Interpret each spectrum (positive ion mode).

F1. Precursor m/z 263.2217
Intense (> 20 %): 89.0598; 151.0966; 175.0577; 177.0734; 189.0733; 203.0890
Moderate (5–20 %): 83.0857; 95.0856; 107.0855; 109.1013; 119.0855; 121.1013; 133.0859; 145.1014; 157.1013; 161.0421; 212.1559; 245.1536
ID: [M+H]+ of C14H30O4; a weak lead is 2-[2-(2-octoxyethoxy)ethoxy]ethanol, CCCCCCCCOCCOCCOCCO or something close to it. Likely class: Organooxygen compounds. Estimated probability 0.50. Retention time: 578 s.
Annotated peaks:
m/z 151.0966 C6H15O4+
m/z 119.0855 C9H11+
m/z 109.1013 C8H13+
m/z 107.0855 C8H11+
m/z 95.0856 C7H11+
m/z 83.0857 C6H11+
Candidates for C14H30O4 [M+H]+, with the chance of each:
2-[2-(2-octoxyethoxy)ethoxy]ethanol, CCCCCCCCOCCOCCOCCO, p=14%
not listed, p=86%

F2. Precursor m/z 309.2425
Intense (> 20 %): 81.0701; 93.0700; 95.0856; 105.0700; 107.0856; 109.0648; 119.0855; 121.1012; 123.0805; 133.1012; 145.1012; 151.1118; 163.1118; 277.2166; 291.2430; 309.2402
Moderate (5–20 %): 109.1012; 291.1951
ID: Precursor loses CH4O to 277.2166. Fragments with one fitting formula: 163.1118 C11H15O+, 151.1118 C10H15O+, 119.0855 C9H11+, 109.1012 C8H13+, 109.0648 C7H9O+, 107.0856 C8H11+, 105.0700 C8H9+, 95.0856 C7H11+, 93.0700 C7H9+, 81.0701 C6H9+. Retention time: 581 s.

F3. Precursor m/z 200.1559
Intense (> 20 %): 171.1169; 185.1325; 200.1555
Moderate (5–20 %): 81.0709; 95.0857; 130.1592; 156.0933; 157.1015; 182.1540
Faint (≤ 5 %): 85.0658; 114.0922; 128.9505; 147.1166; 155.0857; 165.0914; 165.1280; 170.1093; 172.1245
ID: Fragments with one fitting formula: 171.1169 C13H15+, 157.1015 C12H13+. Retention time: 567 s.

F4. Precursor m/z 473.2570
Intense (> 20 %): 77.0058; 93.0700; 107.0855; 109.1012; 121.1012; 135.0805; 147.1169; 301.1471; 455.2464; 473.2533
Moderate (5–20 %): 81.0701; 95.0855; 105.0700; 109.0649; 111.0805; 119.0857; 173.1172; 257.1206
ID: Candidate ion formulas, none certain: C24H41O7S+, score 0.89. Under C24H41O7S+: fragment formulas: 455.2464 C24H39O6S+, 301.1471 C15H25O4S+, 257.1206 C13H21O3S+, 173.1172 C9H17O3+, 147.1169 C11H15+, 135.0805 C9H11O+, 119.0857 C9H11+, 111.0805 C7H11O+, 109.1012 C8H13+, 109.0649 C7H9O+, 107.0855 C8H11+, 105.0700 C8H9+, 95.0855 C7H11+, 93.0700 C7H9+, 81.0701 C6H9+, 77.0058 C2H5OS+. Precursor loses H2O to 455.2464. Retention time: 573 s.

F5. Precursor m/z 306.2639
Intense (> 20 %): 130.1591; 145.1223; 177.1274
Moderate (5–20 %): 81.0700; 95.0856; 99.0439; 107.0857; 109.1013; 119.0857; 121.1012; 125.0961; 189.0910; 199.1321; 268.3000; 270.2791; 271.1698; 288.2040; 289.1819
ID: Best ion formula, uncertain: C16H36NO4+. This scan alone may not settle the call. Estimated probability 0.74. Retention time: 569 s.
Annotated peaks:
m/z 145.1223 C8H17O2+
m/z 125.0961 C8H13O+
m/z 119.0857 C9H11+
m/z 109.1013 C8H13+
m/z 107.0857 C8H11+
m/z 99.0439 C5H7O2+
m/z 95.0856 C7H11+
m/z 81.0700 C6H9+

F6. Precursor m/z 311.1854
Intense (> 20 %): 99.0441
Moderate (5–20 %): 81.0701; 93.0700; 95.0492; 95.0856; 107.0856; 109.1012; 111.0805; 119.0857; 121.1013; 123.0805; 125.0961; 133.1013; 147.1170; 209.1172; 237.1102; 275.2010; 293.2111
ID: Ion formula C17H27O5+; adduct and structure open. This scan alone may not settle the call. Estimated probability 0.97. Retention time: 582 s.
Annotated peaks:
m/z 209.1172 C12H17O3+
m/z 147.1170 C11H15+
m/z 125.0961 C8H13O+
m/z 119.0857 C9H11+
m/z 111.0805 C7H11O+
m/z 109.1012 C8H13+
m/z 107.0856 C8H11+
m/z 99.0441 C5H7O2+
m/z 95.0856 C7H11+
m/z 95.0492 C6H7O+
m/z 93.0700 C7H9+
m/z 81.0701 C6H9+

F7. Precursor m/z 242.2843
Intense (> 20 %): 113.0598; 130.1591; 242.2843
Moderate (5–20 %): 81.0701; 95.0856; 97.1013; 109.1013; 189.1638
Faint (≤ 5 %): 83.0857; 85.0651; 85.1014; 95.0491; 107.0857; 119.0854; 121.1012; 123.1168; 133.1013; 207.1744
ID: Ion formula C16H36N+; adduct and structure open. Retention time: 574 s.

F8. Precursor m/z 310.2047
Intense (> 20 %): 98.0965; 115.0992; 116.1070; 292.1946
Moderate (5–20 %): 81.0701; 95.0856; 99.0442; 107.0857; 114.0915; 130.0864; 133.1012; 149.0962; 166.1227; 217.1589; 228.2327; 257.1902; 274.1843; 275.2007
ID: C14H32NO4S+; most likely C14H31NO4S as [M+H]+. No structure assigned. Estimated probability 0.75. Retention time: 571 s.
Annotated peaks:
m/z 292.1946 C14H30NO3S+
m/z 274.1843 C14H28NO2S+
m/z 228.2327 C14H30NO+
m/z 166.1227 C10H16NO+
m/z 130.0864 C6H12NO2+
m/z 116.1070 C6H14NO+
m/z 114.0915 C6H12NO+
m/z 107.0857 C8H11+
m/z 99.0442 C5H7O2+
m/z 98.0965 C6H12N+
m/z 95.0856 C7H11+
m/z 81.0701 C6H9+

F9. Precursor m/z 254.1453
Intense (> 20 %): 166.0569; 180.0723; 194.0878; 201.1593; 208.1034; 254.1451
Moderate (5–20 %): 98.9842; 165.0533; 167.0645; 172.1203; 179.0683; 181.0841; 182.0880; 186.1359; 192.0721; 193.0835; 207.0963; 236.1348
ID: Precursor loses H2O to 236.1348, C2H6O to 208.1034. Retention time: 566 s.

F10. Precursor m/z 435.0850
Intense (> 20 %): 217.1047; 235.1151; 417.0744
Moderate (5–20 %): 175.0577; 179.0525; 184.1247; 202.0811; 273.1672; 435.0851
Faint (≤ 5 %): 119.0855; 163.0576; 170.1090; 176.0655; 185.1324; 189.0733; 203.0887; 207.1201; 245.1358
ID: Candidate ion formulas, none certain: C19H24BrN4OS+, score 0.44. Precursor loses H2O to 417.0744. Retention time: 564 s.

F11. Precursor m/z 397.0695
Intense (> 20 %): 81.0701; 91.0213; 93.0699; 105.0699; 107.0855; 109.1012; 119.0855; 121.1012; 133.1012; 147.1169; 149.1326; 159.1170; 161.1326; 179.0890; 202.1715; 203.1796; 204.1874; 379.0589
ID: Candidate ion formulas, none certain: C16H17N2O8S+, score 0.49. Precursor loses H2O to 379.0589. Fragments with one fitting formula: 161.1326 C12H17+, 159.1170 C12H15+, 149.1326 C11H17+, 147.1169 C11H15+, 119.0855 C9H11+, 109.1012 C8H13+, 107.0855 C8H11+, 105.0699 C8H9+, 93.0699 C7H9+, 81.0701 C6H9+. Retention time: 572 s.

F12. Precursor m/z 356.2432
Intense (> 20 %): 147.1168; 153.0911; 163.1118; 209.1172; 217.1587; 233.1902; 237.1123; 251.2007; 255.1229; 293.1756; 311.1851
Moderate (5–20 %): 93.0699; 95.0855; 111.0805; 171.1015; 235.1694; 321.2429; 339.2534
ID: C19H34NO5+; most likely C19H30O5 as [M+NH4]+. No structure assigned. Estimated probability 0.82. Retention time: 563 s.
Annotated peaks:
m/z 311.1851 C17H27O5+
m/z 293.1756 C17H25O4+
m/z 255.1229 C13H19O5+
m/z 251.2007 C16H27O2+
m/z 235.1694 C15H23O2+
m/z 233.1902 C16H25O+
m/z 209.1172 C12H17O3+
m/z 171.1015 C9H15O3+
m/z 163.1118 C11H15O+
m/z 153.0911 C9H13O2+
m/z 147.1168 C11H15+
m/z 111.0805 C7H11O+
m/z 95.0855 C7H11+
m/z 93.0699 C7H9+

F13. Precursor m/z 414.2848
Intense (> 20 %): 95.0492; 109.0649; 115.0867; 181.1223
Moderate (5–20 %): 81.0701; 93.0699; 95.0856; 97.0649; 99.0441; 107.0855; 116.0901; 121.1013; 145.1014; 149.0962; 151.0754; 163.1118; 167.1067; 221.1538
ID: C22H40NO6+; most likely C22H36O6 as [M+NH4]+. No structure assigned. Estimated probability 0.86. Retention time: 568 s.
Annotated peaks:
m/z 221.1538 C14H21O2+
m/z 181.1223 C11H17O2+
m/z 167.1067 C10H15O2+
m/z 163.1118 C11H15O+
m/z 151.0754 C9H11O2+
m/z 145.1014 C11H13+
m/z 109.0649 C7H9O+
m/z 107.0855 C8H11+
m/z 99.0441 C5H7O2+
m/z 97.0649 C6H9O+
m/z 95.0856 C7H11+
m/z 95.0492 C6H7O+
m/z 93.0699 C7H9+
m/z 81.0701 C6H9+

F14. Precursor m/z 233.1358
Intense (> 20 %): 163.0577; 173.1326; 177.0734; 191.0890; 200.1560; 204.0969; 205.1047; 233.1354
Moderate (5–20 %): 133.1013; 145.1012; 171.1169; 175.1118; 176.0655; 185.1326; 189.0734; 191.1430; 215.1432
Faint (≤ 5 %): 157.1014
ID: Candidate ion formulas, none certain: C15H21S+, score 0.76. Under C15H21S+: peaks explained: 205.1047 C13H17S+, 191.0890 C12H15S+, 189.0734 C12H13S+, 185.1326 C14H17+, 177.0734 C11H13S+, 173.1326 C13H17+, 171.1169 C13H15+, 163.0577 C10H11S+, 157.1014 C12H13+, 145.1012 C11H13+. Precursor loses C2H4 to 205.1047, C3H6 to 191.0890, C4H8 to 177.0734. Retention time: 565 s.

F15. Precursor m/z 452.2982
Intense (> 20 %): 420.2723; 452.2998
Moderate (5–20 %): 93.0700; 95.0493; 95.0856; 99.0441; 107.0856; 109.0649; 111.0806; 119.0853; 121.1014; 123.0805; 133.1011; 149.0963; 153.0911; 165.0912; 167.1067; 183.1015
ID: C23H43NNaO6+; most likely C23H43NO6 as [M+Na]+. No structure assigned. Estimated probability 0.88. Retention time: 568 s.
Annotated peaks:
m/z 452.2998 C23H43NNaO6+ precursor
m/z 420.2723 C22H39NNaO5+
m/z 183.1015 C10H15O3+
m/z 167.1067 C10H15O2+
m/z 165.0912 C10H13O2+
m/z 153.0911 C9H13O2+
m/z 119.0853 C9H11+
m/z 111.0806 C7H11O+
m/z 109.0649 C7H9O+
m/z 107.0856 C8H11+
m/z 99.0441 C5H7O2+
m/z 95.0856 C7H11+
m/z 95.0493 C6H7O+
m/z 93.0700 C7H9+

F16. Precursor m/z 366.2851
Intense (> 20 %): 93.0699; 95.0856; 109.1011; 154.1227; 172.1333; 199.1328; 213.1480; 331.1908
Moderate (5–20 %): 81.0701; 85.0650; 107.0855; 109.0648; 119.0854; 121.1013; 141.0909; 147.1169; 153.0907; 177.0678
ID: Candidate ion formulas, none certain: C18H40NO6+, score 0.69. Under C18H40NO6+: main product ions: 199.1328 C11H19O3+, 172.1333 C9H18NO2+, 154.1227 C9H16NO+, 153.0907 C9H13O2+, 147.1169 C11H15+, 141.0909 C8H13O2+, 119.0854 C9H11+, 109.1011 C8H13+, 109.0648 C7H9O+, 107.0855 C8H11+, 95.0856 C7H11+, 93.0699 C7H9+, 85.0650 C5H9O+, 81.0701 C6H9+. Retention time: 563 s.

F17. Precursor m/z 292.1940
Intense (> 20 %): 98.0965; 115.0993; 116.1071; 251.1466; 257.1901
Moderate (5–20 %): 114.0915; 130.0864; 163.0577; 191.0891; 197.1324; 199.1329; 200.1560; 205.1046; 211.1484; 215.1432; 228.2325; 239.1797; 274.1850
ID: [M+H]+ of C14H29NO3S; a weak lead is 2,6-dimethyl-4-octylsulfonylmorpholine, CCCCCCCCS(=O)(=O)N1CC(C)OC(C)C1 or something close to it. Estimated probability 0.51. Retention time: 570 s.
Annotated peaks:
m/z 228.2325 C14H30NO+
m/z 199.1329 C11H19O3+
m/z 130.0864 C6H12NO2+
m/z 116.1071 C6H14NO+
m/z 114.0915 C6H12NO+
m/z 98.0965 C6H12N+
Candidates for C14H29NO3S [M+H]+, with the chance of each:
2,6-dimethyl-4-octylsulfonylmorpholine, CCCCCCCCS(=O)(=O)N1CC(C)OC(C)C1, p=35%
not listed, p=65%

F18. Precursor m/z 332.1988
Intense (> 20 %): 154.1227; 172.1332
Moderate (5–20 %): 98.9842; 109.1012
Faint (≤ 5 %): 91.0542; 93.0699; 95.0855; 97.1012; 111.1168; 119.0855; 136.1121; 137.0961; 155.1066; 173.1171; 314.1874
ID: Best ion formula, uncertain: C18H31KNO2+. This ion alone may not settle the call. Estimated probability 0.64. Retention time: 568 s.
Annotated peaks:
m/z 172.1332 C9H18NO2+
m/z 154.1227 C9H16NO+
m/z 137.0961 C9H13O+
m/z 109.1012 C8H13+
m/z 98.9842 C2H4KO2+

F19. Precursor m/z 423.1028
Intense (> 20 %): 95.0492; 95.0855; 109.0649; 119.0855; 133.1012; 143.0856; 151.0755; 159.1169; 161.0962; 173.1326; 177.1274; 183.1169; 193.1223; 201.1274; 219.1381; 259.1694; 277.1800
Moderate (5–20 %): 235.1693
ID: Fragments with one fitting formula: 173.1326 C13H17+, 159.1169 C12H15+, 151.0755 C9H11O2+, 143.0856 C11H11+, 119.0855 C9H11+, 109.0649 C7H9O+, 95.0855 C7H11+, 95.0492 C6H7O+. Retention time: 580 s.

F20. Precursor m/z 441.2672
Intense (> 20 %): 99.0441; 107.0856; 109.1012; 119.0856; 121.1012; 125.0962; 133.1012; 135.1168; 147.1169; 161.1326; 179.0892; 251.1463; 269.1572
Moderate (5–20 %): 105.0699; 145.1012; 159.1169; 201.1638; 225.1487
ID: Fragments with one fitting formula: 161.1326 C12H17+, 159.1169 C12H15+, 147.1169 C11H15+, 145.1012 C11H13+, 135.1168 C10H15+, 125.0962 C8H13O+, 119.0856 C9H11+, 109.1012 C8H13+, 107.0856 C8H11+, 105.0699 C8H9+, 99.0441 C5H7O2+. Retention time: 582 s.

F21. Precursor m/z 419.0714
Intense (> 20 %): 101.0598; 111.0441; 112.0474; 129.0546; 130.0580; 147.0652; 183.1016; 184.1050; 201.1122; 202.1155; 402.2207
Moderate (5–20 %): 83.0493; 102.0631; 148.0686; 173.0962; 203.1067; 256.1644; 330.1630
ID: Fragments with one fitting formula: 147.0652 C6H11O4+, 129.0546 C6H9O3+, 111.0441 C6H7O2+, 101.0598 C5H9O2+, 83.0493 C5H7O+. Retention time: 577 s.

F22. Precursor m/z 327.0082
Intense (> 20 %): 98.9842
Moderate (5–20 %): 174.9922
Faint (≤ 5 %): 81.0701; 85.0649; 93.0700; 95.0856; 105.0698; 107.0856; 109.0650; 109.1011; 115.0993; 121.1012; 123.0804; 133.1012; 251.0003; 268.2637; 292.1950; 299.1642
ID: Best ion formula, uncertain: C9H19Cl3O4P+. Estimated probability 0.80. Retention time: 573 s.
Candidates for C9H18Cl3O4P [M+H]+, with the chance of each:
Tris(2-chloropropyl) phosphate, CC(Cl)COP(=O)(OCC(C)Cl)OCC(C)Cl, p=38%
Tris(1-chloro-2-propyl)phosphate, CC(CCl)OP(=O)(OC(C)CCl)OC(C)CCl, p=17%
bis(1-chloropropan-2-yl) 2-chloropropyl phosphate, CC(Cl)COP(=O)(OC(C)CCl)OC(C)CCl, p=6%
1-chloropropan-2-yl bis(2-chloropropyl) phosphate, CC(Cl)COP(=O)(OCC(C)Cl)OC(C)CCl, p=4%
Tris(3-chloropropyl) phosphate, O=P(OCCCCl)(OCCCCl)OCCCCl, p=4%
not listed, p=31%

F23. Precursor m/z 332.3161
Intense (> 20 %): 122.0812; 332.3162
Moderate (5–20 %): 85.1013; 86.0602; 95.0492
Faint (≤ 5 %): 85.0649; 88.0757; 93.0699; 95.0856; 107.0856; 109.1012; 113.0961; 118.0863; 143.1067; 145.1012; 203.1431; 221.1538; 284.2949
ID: Best ion formula, uncertain: C19H42NO3+. Estimated probability 0.55. Retention time: 578 s.
Annotated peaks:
m/z 332.3162 C19H42NO3+ precursor
m/z 284.2949 C18H38NO+
m/z 122.0812 C4H12NO3+
m/z 118.0863 C5H12NO2+
m/z 95.0492 C6H7O+
m/z 86.0602 C4H8NO+
m/z 85.1013 C6H13+

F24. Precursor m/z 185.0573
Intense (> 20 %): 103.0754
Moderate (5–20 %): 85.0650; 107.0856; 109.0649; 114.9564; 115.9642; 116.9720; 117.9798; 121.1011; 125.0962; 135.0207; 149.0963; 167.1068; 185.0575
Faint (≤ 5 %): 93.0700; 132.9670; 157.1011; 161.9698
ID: Ion formula C10H10NaO2+; adduct and structure open. This ion alone may not settle the call. Much of the strong signal is not assigned to this ion. Retention time: 572 s.

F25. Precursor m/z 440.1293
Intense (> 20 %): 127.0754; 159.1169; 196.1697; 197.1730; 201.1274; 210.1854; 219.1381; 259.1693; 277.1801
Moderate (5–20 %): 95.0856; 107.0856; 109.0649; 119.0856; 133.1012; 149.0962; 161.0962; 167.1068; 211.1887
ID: Candidate ion formulas, none certain: C14H28NNaO11P+, score 0.13. Fragments with one fitting formula: 167.1068 C10H15O2+, 159.1169 C12H15+, 127.0754 C7H11O2+, 119.0856 C9H11+, 109.0649 C7H9O+, 107.0856 C8H11+, 95.0856 C7H11+. Retention time: 581 s.

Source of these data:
Source given for the study: environmental samples
Instrument: Q Exactive
Study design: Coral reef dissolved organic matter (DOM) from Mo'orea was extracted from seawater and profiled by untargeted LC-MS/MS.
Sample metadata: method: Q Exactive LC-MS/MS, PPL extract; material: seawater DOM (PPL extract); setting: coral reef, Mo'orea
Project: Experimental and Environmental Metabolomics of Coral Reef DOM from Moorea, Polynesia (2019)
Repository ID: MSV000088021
